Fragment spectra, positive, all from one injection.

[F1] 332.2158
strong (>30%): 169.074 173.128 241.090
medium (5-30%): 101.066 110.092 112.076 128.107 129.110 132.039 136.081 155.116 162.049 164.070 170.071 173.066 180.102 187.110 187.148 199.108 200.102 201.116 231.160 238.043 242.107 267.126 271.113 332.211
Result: Ion formula probably C15H30N3O5+. A better scan would help confirm this. Confidence 0.62. tR 124 s.
Chance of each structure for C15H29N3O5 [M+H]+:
Ser-Ile-Ile, CCC(C)C(NC(=O)C(NC(=O)C(N)CO)C(C)CC)C(=O)O (8%)
Thr-Val-Leu, CC(C)CC(NC(=O)C(NC(=O)C(N)C(C)O)C(C)C)C(=O)O (8%)
Ser-Leu-Leu, CC(C)CC(NC(=O)C(CC(C)C)NC(=O)C(N)CO)C(=O)O (5%)
Ser-Ile-Leu, CCC(C)C(NC(=O)C(N)CO)C(=O)NC(CC(C)C)C(=O)O (3%)
Ser-Leu-Ile, CCC(C)C(NC(=O)C(CC(C)C)NC(=O)C(N)CO)C(=O)O (3%)
not listed (73%)
Assigned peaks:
128.107 = C7H14NO+
132.039 = C3H6N3O3+
162.049 = C4H8N3O4+
164.070 = C9H10NO2+
169.074 = C11H9N2+
170.071 = C12H10O+•
173.128 = C8H17N2O2+
187.110 = C13H15O+
187.148 = C14H19+
200.102 = C8H14N3O3+

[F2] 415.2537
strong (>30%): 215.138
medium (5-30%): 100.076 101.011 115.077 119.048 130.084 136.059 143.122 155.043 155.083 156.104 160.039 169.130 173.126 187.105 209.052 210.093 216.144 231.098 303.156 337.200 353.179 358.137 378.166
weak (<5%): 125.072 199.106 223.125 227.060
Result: Ion formula probably C19H35N4O6+. Confidence 0.56. tR 131 s.
Assigned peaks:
100.076 = C5H10NO+
119.048 = C8H7O+
160.039 = C9H6NO2+
199.106 = C9H15N2O3+
215.138 = C10H19N2O3+
353.179 = C16H25N4O5+ (loss of C3H10O)

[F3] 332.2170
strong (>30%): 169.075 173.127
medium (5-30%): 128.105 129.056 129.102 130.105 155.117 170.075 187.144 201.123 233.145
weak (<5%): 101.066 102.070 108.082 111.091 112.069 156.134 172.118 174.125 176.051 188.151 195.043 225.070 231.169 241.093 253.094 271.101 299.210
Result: C15H30N3O5+; most likely C15H29N3O5 as [M+H]+. No structure assigned. Confidence 0.78. tR 134 s.
Chance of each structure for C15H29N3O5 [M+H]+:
Ser-Ile-Ile, CCC(C)C(NC(=O)C(NC(=O)C(N)CO)C(C)CC)C(=O)O (16%)
Thr-Val-Leu, CC(C)CC(NC(=O)C(NC(=O)C(N)C(C)O)C(C)C)C(=O)O (13%)
Thr-Val-Ile, CCC(C)C(NC(=O)C(NC(=O)C(N)C(C)O)C(C)C)C(=O)O (8%)
Ser-Leu-Ile, CCC(C)C(NC(=O)C(CC(C)C)NC(=O)C(N)CO)C(=O)O (6%)
Ser-Ile-Leu, CCC(C)C(NC(=O)C(N)CO)C(=O)NC(CC(C)C)C(=O)O (5%)
not listed (52%)
Assigned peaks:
155.117 = C8H15N2O+
169.075 = C11H9N2+
170.075 = C3H12N3O5+
173.127 = C8H17N2O2+
201.123 = C9H17N2O3+

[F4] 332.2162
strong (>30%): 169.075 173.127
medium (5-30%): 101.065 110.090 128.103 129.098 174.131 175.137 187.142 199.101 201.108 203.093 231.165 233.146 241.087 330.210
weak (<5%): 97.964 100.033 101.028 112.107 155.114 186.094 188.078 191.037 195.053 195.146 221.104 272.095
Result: Ion formula probably C15H30N3O5+. Confidence 0.55. tR 135 s.
Chance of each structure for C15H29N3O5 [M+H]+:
Thr-Val-Ile, CCC(C)C(NC(=O)C(NC(=O)C(N)C(C)O)C(C)C)C(=O)O (6%)
Thr-Val-Leu, CC(C)CC(NC(=O)C(NC(=O)C(N)C(C)O)C(C)C)C(=O)O (6%)
Ser-Ile-Ile, CCC(C)C(NC(=O)C(NC(=O)C(N)CO)C(C)CC)C(=O)O (5%)
not listed (83%)
Assigned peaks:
169.075 = C11H9N2+
173.127 = C8H17N2O2+
187.142 = C9H19N2O2+

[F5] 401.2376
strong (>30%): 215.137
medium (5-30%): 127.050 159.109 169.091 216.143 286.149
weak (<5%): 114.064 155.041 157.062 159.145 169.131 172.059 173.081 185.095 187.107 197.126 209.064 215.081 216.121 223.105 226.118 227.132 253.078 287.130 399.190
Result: Ion formula probably C18H33N4O6+. Confidence 0.79. tR 147 s.
Chance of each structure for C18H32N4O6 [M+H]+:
CC(C)C(NC(=O)C1CCCN1C(=O)C(NC(=O)C(N)CO)C(C)C)C(=O)O (in silico) (6%)
CC(C)C(NC(=O)C1CCCN1C(=O)C(N)CCCCNCC(=O)O)C(=O)O (in silico) (5%)
not listed (89%)
Assigned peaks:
127.050 = C5H7N2O2+
215.137 = C10H19N2O3+
216.121 = C10H18NO4+
226.118 = C10H16N3O3+
286.149 = C13H22N2O5+•

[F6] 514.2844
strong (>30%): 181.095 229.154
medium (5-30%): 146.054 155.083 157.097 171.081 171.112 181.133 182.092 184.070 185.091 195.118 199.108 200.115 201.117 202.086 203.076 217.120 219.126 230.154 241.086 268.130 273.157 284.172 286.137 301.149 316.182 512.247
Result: Ion formula probably C23H40N5O8+. This spectrum alone may not be enough to confirm it. Confidence 0.52. tR 156 s.
Assigned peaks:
146.054 = C4H8N3O3+
171.112 = C8H15N2O2+
181.095 = C9H13N2O2+
181.133 = C10H17N2O+
184.070 = C7H10N3O3+
185.091 = C8H13N2O3+
199.108 = C12H13N3+•
203.076 = C6H11N4O4+
217.120 = C14H17O2+
229.154 = C11H21N2O3+
286.137 = C12H20N3O5+
301.149 = C12H21N4O5+
316.182 = C9H26N5O7+

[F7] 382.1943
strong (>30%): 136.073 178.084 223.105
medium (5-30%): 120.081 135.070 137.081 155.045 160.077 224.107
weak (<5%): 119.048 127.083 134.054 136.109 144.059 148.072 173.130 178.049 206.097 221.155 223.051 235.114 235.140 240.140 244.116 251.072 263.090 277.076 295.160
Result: C18H28N3O6+; most likely C18H27N3O6 as [M+H]+. No structure assigned. Confidence 0.94. tR 159 s.
Chance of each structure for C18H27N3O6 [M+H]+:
Ser-Tyr-Leu, CC(C)CC(NC(=O)C(Cc1ccc(O)cc1)NC(=O)C(N)CO)C(=O)O (8%)
Ser-Tyr-Ile, CCC(C)C(NC(=O)C(Cc1ccc(O)cc1)NC(=O)C(N)CO)C(=O)O (7%)
Tyr-Ser-Leu, CC(C)CC(NC(=O)C(CO)NC(=O)C(N)Cc1ccc(O)cc1)C(=O)O (3%)
not listed (82%)
Assigned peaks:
120.081 = C8H10N+
137.081 = C5H13O4+
173.130 = C13H17+
178.084 = C10H12NO2+
223.105 = C11H15N2O3+

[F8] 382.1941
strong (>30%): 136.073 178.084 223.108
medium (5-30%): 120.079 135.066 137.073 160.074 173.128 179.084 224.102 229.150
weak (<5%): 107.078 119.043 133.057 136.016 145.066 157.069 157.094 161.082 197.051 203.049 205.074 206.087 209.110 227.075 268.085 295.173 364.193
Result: Ion formula probably C16H29N3NaO6+. Another ion of the same compound would help confirm this. Confidence 0.74. tR 160 s.
Assigned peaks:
136.073 = C6H11NNaO+
197.051 = C6H10N2NaO4+
229.150 = C9H22N2NaO3+

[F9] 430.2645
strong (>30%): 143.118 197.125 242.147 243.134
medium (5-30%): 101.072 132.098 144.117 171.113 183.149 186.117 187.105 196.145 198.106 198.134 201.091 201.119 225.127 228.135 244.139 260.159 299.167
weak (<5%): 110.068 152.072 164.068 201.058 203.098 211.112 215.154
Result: Ion formula probably C19H36N5O6+. Confidence 0.67. tR 161 s.
Assigned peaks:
143.118 = C7H15N2O+
197.125 = C8H15N5O+•
198.106 = C5H16N3O5+
198.134 = C8H16N5O+
225.127 = C16H17O+
242.147 = C11H20N3O3+
260.159 = C11H22N3O4+

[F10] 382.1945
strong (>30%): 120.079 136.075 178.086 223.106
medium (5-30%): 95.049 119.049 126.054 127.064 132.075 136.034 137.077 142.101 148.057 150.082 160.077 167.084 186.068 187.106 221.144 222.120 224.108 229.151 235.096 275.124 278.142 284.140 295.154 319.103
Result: Tentatively Ser-Tyr-Leu, CC(C)CC(NC(=O)C(Cc1ccc(O)cc1)NC(=O)C(N)CO)C(=O)O or a related isomer (C18H27N3O6, [M+H]+). Confidence 0.50. tR 170 s.
Chance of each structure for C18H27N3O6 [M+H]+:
Tyr-Ser-Leu, CC(C)CC(NC(=O)C(CO)NC(=O)C(N)Cc1ccc(O)cc1)C(=O)O (30%)
Ser-Tyr-Leu, CC(C)CC(NC(=O)C(Cc1ccc(O)cc1)NC(=O)C(N)CO)C(=O)O (28%)
Ser-Tyr-Ile, CCC(C)C(NC(=O)C(Cc1ccc(O)cc1)NC(=O)C(N)CO)C(=O)O (4%)
Tyr-Leu-Ser, CC(C)CC(NC(=O)C(N)Cc1ccc(O)cc1)C(=O)NC(CO)C(=O)O (4%)
Tyr-Ser-Ile, CCC(C)C(NC(=O)C(CO)NC(=O)C(N)Cc1ccc(O)cc1)C(=O)O (3%)
not listed (31%)
Assigned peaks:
95.049 = C6H7O+
119.049 = C8H7O+
120.079 = C8H10N+
126.054 = C6H8NO2+
132.075 = C4H10N3O2+
136.075 = C8H10NO+
167.084 = C13H11+
187.106 = C8H15N2O3+
223.106 = C11H15N2O3+
235.096 = C13H15O4+
295.154 = C16H23O5+ (loss of C2H5N3O)

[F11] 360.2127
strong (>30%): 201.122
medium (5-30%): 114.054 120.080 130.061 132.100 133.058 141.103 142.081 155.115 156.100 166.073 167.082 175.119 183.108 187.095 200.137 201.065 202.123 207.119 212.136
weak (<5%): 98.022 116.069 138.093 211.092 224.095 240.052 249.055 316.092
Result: Tentatively Asp-Leu-Ile, CCC(C)C(NC(=O)C(CC(C)C)NC(=O)C(N)CC(=O)O)C(=O)O or a related isomer (C16H29N3O6, [M+H]+). Class: Polypeptides. A better scan would help confirm this. Confidence 0.50. tR 177 s.
Chance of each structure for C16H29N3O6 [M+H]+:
Asp-Ile-Ile, CCC(C)C(NC(=O)C(NC(=O)C(N)CC(=O)O)C(C)CC)C(=O)O (9%)
Asp-Leu-Ile, CCC(C)C(NC(=O)C(CC(C)C)NC(=O)C(N)CC(=O)O)C(=O)O (6%)
Asp-Leu-Leu, CC(C)CC(NC(=O)C(CC(C)C)NC(=O)C(N)CC(=O)O)C(=O)O (6%)
Asp-Ile-Leu, CCC(C)C(NC(=O)C(N)CC(=O)O)C(=O)NC(CC(C)C)C(=O)O (6%)
not listed (73%)
Assigned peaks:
114.054 = C5H8NO2+
120.080 = C8H10N+
156.100 = C8H14NO2+
187.095 = C9H15O4+
200.137 = C9H18N3O2+
201.122 = C9H17N2O3+
211.092 = C6H15N2O6+

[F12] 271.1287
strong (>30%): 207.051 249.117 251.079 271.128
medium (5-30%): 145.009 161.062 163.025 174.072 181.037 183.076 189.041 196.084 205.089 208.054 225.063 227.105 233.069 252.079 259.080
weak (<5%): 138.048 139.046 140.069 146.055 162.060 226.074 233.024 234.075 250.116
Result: Likely calcium adduct ion: CaC9H24N2O3Na+. Confidence 0.55. tR 188 s.

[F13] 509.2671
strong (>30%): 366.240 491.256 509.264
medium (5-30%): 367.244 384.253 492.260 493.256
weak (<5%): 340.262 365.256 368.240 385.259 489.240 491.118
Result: Precursor loses H2O to 491.256. Formula candidates: C26H41N2O6S+, score 0.37. tR 189 s.

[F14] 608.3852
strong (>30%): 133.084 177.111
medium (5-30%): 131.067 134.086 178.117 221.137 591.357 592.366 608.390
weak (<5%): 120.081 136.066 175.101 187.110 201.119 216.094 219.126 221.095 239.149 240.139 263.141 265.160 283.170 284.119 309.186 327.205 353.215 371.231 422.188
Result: [M+NH4]+ of C26H54O14, probably HO-PEG13-OH, OCCOCCOCCOCCOCCOCCOCCOCCOCCOCCOCCOCCOCCO. Class: Organooxygen compounds. Confidence 0.72. tR 196 s.
Chance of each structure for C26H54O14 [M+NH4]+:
HO-PEG13-OH, OCCOCCOCCOCCOCCOCCOCCOCCOCCOCCOCCOCCOCCO (72%)
not listed (28%)
Assigned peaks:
133.084 = C6H13O3+ (piece *CCOCCOCCO)
177.111 = C8H17O4+ (piece *CCOCCOCCOCCO)
221.137 = C10H21O5+ (piece *CCOCCOCCOCCOCCO)
591.357 = C26H55O14+ (loss of NH3)

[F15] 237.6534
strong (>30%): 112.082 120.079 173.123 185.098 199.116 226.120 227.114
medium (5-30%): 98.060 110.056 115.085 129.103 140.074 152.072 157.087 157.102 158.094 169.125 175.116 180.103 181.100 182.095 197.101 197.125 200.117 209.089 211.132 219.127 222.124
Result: Not annotated. tR 207 s.

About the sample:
Source given for the study: animalia
MS platform: maXis
Preparation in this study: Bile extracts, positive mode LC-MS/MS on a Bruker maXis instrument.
Method: positive mode LC-MS/MS, maXis
Material: bile
Dataset: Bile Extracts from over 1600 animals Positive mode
